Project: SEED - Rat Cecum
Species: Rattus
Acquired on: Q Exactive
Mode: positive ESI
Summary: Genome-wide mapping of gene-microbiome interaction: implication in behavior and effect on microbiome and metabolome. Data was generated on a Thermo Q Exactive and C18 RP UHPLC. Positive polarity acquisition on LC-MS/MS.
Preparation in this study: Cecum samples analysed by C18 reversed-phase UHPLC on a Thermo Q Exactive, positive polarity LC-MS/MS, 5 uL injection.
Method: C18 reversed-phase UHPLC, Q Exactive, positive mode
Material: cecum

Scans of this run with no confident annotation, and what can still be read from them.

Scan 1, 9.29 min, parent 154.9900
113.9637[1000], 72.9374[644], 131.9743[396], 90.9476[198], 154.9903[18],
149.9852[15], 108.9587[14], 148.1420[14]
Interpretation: Reads as inorganic or metal-containing ion.

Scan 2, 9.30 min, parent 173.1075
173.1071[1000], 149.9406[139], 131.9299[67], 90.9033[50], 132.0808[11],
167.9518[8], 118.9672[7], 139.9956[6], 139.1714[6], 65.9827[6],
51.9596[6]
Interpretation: Reads as inorganic or metal-containing ion.

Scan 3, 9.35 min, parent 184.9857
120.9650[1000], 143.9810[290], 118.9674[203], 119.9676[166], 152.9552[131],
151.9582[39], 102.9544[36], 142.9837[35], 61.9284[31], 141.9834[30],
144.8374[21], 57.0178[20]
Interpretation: Reads as inorganic or metal-containing ion.

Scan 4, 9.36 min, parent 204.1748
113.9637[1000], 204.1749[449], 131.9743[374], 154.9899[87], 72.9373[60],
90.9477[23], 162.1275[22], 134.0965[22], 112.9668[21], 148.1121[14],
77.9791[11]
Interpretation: Best ion formula, uncertain: C14H22N+. A better scan would help confirm this. Much of the strong signal is not assigned to this ion.

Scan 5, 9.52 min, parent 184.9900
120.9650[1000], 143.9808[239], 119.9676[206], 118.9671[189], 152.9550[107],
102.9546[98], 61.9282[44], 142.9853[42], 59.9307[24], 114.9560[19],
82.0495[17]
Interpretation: Reads as inorganic or metal-containing ion.

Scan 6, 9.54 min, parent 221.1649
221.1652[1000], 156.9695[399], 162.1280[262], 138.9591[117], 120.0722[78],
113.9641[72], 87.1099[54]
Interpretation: Ion formula C13H21N2O+; adduct and structure open. A better scan would help confirm this.

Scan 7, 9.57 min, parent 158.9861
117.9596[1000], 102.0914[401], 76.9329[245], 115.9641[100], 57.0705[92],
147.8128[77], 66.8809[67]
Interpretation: Reads as inorganic or metal-containing ion.

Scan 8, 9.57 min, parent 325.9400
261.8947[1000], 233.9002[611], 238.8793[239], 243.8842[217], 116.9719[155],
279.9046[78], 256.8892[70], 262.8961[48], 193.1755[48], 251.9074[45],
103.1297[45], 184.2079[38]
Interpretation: Reads as inorganic or metal-containing ion.

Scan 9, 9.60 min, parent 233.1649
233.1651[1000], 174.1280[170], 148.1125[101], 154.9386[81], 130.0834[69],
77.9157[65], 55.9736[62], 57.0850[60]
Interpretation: C14H21N2O+; most likely C14H20N2O as [M+H]+. No structure assigned.

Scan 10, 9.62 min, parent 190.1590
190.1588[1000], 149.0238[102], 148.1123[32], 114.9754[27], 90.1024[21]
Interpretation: Ion formula C13H20N+; adduct and structure open. A better scan would help confirm this.

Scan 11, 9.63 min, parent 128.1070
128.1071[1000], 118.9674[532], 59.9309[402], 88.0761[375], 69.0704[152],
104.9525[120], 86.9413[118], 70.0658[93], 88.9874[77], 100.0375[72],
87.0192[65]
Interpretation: Ion formula C7H14NO+; adduct and structure open.

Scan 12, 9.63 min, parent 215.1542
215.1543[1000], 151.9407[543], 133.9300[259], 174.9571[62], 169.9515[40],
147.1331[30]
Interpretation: Reads as inorganic or metal-containing ion.

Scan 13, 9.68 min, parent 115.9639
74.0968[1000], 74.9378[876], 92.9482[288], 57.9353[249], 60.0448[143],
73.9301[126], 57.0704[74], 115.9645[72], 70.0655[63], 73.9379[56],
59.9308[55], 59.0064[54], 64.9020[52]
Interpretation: Reads as inorganic or metal-containing ion.

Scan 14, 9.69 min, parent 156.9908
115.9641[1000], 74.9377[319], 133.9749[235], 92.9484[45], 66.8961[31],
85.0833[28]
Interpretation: Reads as inorganic or metal-containing ion.

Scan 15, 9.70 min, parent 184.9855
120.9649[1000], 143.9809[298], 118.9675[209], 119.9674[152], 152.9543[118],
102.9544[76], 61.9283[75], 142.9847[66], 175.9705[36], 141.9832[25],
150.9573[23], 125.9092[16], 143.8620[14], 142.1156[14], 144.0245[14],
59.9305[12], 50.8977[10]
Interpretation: Reads as inorganic or metal-containing ion.
